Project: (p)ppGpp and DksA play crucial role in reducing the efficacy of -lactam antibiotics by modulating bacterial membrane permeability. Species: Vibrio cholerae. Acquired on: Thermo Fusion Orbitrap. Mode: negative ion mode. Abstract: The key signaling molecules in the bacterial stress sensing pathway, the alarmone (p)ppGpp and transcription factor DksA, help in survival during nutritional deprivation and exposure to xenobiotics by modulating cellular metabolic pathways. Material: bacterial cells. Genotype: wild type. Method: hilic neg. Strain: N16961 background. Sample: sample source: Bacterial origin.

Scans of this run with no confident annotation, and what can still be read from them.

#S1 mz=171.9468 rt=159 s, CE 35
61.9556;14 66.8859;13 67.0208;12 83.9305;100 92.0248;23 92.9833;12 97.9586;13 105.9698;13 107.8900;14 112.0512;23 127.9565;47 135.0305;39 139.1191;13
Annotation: Likely inorganic or metal-containing ion.

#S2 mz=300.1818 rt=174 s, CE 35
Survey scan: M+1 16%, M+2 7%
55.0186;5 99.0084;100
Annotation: C15H26NO5-; most likely C15H27NO5 as [M-H]-. No structure assigned.
Fragment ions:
  55.0186: C3H3O-
  99.0084: C4H3O3-

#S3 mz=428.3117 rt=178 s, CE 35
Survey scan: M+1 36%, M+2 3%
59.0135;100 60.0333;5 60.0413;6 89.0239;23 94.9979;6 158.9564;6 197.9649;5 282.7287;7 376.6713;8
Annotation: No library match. Formula: undetermined.

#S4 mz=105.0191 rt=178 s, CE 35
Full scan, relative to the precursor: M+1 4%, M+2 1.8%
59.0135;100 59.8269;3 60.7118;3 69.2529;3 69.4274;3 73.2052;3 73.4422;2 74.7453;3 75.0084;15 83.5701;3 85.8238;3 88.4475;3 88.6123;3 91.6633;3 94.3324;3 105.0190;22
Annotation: Composition C3H5O4-; not identified further.
Fragment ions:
  59.0135: C2H3O2-
  75.0084: C2H3O3-
  105.0190: C3H5O4- (precursor)

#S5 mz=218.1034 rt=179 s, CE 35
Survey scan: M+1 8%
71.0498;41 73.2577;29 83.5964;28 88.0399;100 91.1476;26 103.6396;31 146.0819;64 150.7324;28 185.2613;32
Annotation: pantothenic acid, CC(C)(CO)C(O)C(=O)NCCC(=O)O; C9H17NO5, [M-H]-. No standard was run. Class: Organooxygen compounds.
Fragment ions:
  71.0498: C4H7O- (*C(C)(C)CO)
  88.0399: C3H6NO2-
  146.0819: C6H12NO3- (*NC(=O)C(O)C(C)(C)CO)
Structure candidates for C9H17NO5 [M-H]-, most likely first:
  pantothenic acid, CC(C)(CO)C(O)C(=O)NCCC(=O)O 96%
  something else 4%

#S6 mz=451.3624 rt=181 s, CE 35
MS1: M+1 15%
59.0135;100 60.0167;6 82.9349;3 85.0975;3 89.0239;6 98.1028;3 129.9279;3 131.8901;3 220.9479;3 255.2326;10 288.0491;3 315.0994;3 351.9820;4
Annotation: Composition C27H48NO4-; not identified further. The selected precursor is its M+1 isotope peak.

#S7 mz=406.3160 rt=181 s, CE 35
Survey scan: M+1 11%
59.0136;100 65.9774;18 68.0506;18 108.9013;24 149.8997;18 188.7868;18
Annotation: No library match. Formula: undetermined.

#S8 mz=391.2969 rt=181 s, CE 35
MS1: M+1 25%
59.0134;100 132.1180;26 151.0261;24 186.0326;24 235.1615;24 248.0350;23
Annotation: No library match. Tentative formulas, best first: C23H39N2O3- (score 0.38, explains 29%).

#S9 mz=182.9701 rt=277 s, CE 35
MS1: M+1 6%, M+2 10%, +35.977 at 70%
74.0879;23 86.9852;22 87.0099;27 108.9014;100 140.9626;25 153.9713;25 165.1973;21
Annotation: Likely inorganic or metal-containing ion.

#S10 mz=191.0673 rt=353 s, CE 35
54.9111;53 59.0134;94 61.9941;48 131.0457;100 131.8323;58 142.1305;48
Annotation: Best ion formula, uncertain: C6H11N2O5-. Much of the strong signal is not assigned to this ion.

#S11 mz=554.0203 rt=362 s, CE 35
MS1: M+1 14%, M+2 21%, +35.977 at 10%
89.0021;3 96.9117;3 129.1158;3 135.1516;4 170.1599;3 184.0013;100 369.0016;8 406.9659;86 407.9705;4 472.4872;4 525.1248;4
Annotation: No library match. Tentative formulas, best first: C24H17BrN3O8- (score 0.08, explains 70%).

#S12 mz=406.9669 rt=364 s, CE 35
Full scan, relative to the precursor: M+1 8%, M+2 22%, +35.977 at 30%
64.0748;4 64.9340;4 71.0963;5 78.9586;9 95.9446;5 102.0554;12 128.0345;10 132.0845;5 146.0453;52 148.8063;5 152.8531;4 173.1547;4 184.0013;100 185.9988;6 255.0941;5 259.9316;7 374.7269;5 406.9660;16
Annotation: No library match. Formula: undetermined.

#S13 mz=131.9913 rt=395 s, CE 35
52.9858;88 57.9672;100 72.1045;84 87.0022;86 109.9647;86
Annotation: Likely inorganic or metal-containing ion.

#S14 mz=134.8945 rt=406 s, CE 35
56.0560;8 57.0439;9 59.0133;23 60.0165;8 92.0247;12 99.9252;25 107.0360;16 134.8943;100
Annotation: Likely inorganic or metal-containing ion. A better scan would help confirm this. The spectrum may be mixed.

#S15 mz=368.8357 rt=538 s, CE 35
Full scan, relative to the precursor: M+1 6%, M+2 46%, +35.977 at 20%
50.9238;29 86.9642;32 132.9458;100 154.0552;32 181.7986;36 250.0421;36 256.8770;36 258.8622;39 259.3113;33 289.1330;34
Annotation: Likely inorganic or metal-containing ion.

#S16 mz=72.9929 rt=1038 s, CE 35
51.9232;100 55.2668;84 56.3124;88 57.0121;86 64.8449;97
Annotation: Best ion formula, uncertain: C2HO3-. May be an in-source fragment. Much of the strong signal is not assigned to this ion.

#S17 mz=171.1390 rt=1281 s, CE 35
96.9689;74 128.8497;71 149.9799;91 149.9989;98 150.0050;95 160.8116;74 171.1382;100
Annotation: Best ion formula, uncertain: C10H19O2-. Much of the strong signal is not assigned to this ion. The spectrum may be mixed.
